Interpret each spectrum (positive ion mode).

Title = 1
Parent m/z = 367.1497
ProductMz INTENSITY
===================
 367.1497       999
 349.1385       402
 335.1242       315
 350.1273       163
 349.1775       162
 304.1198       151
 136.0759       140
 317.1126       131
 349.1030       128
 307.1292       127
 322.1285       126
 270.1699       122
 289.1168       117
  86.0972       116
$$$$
Neutral losses: CH4O to 335.1242, CH3NO to 322.1285, C2H4O2 to 307.1292. Ion C17H23N2O7+, likely [M+H]+ of C17H22N2O7; structure open. This scan alone may not settle the call. Retention 220 s.

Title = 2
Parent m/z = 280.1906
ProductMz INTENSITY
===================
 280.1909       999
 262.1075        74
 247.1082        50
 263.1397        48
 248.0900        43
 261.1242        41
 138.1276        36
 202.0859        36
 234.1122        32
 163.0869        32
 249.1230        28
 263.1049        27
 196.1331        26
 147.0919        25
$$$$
Tentative composition C16H26NO3+. This scan alone may not settle the call. Retention 220 s.

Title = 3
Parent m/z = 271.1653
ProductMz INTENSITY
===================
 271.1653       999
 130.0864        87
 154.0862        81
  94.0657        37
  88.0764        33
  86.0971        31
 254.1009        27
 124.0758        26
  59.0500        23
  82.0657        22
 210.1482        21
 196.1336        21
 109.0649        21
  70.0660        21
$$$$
Neutral losses: C2H5NO2 to 196.1336. Tentative composition C13H23N2O4+. Retention 223 s.

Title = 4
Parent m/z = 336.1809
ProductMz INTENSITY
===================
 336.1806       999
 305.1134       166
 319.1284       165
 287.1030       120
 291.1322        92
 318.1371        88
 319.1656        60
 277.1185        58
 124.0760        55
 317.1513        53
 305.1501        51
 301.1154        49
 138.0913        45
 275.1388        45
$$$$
Tentative composition C18H26NO5+. The call may need more than this one scan. Retention 225 s.

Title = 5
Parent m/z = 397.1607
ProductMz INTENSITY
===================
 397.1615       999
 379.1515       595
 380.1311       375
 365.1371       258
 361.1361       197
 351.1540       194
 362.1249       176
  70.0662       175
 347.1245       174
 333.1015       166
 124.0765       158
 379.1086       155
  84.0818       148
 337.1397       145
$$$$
Neutral losses: H2O to 379.1515, H2O + NH3 to 362.1249, C2H4O2 to 337.1397. By mass alone: 124.0765 C7H10NO+. No formula scored well. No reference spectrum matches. Retention 227 s.

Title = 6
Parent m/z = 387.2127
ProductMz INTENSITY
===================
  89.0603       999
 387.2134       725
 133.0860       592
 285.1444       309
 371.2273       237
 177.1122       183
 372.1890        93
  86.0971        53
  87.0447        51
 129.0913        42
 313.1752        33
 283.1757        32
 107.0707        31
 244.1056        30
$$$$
By mass alone: 89.0603 C4H9O2+, 87.0447 C4H7O2+, 86.0971 C5H12N+. Commonly read as 89.0603 (polyethylene glycol unit), though other structures fit. Ranked ion formulas (unconfirmed): C18H31N2O7+ 0.43. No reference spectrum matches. Retention 228 s.

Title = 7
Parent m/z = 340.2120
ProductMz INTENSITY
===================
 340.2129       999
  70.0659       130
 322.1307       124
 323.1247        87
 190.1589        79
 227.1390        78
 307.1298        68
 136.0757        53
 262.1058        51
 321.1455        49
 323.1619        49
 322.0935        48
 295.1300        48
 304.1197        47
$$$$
Tentative composition C18H30NO5+. Retention 229 s.

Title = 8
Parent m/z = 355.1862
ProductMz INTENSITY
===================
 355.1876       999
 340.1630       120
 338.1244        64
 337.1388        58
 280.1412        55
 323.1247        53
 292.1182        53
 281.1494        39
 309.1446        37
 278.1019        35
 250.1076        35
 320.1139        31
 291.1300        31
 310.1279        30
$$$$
Neutral losses: C2H6O to 309.1446. No formula scored well. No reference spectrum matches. Retention 229 s.

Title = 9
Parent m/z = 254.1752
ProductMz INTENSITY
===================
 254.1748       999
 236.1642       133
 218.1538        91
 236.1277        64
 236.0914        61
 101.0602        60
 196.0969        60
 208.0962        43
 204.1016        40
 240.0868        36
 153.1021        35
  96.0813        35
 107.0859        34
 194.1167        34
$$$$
Neutral losses: H2O to 236.1642, 2 H2O to 218.1538. Ion C14H24NO3+, likely [M+H]+ of C14H23NO3; structure open. Retention 230 s.

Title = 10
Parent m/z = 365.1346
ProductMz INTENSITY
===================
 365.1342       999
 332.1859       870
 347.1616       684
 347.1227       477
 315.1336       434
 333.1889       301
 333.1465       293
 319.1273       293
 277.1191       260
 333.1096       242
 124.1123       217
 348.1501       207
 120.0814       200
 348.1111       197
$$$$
Neutral losses: CH4O to 333.1096. Tentative composition C17H21N2O7+. Retention 230 s.

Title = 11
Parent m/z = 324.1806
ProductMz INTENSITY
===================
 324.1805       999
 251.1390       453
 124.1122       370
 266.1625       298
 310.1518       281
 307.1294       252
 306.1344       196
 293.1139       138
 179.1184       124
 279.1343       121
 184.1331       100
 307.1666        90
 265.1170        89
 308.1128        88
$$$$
Tentative composition C17H26NO5+. This ion alone may not settle the call. Retention 230 s.

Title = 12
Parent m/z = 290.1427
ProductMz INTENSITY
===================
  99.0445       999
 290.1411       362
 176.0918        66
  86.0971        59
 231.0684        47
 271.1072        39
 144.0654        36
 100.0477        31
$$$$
Ranked ion formulas (unconfirmed): C13H24NO4S+ 0.59. If right, neutral C13H23NO4S, [M+H]+. If C13H24NO4S+: assigned ions: 176.0918 C7H14NO4+, 99.0445 C5H7O2+, 86.0971 C5H12N+. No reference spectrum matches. Retention 231 s.

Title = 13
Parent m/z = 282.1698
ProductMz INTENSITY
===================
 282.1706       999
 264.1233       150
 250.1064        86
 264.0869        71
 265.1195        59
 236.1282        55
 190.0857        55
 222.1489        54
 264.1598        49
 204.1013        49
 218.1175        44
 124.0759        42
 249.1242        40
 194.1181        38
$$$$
Neutral losses: H2O to 264.1598, C2H6O to 236.1282, C2H4O2 to 222.1489. Ion C15H24NO4+, likely [M+H]+ of C15H23NO4; structure open. Retention 231 s.

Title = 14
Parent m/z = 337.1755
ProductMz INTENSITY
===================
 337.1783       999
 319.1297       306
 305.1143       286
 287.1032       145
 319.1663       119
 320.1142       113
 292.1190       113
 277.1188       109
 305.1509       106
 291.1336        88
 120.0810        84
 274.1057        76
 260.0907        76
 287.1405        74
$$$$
Neutral losses: H2O to 319.1663, CH4O to 305.1509, C2H7N to 292.1190, C2H6O to 291.1336. Tentative composition C17H25N2O5+. The call may need more than this one scan. Retention 236 s.

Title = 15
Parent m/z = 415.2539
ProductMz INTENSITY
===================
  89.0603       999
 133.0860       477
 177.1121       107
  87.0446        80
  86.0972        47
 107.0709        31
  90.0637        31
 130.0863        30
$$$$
Assigned ions: 177.1121 C8H17O4+, 89.0603 C4H9O2+, 87.0446 C4H7O2+. [M+H]+ of C18H38O10, probably Nonaethylene glycol, OCCOCCOCCOCCOCCOCCOCCOCCOCCO. Retention 236 s.
Structure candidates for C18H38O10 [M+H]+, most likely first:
  Nonaethylene glycol, OCCOCCOCCOCCOCCOCCOCCOCCOCCO 89%
  other 11%

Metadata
Source given for the study: environmental samples
Method: laboratory 12
Material: algae extract 15% in marine DOM
Extract: PPL solid-phase extraction
Dataset: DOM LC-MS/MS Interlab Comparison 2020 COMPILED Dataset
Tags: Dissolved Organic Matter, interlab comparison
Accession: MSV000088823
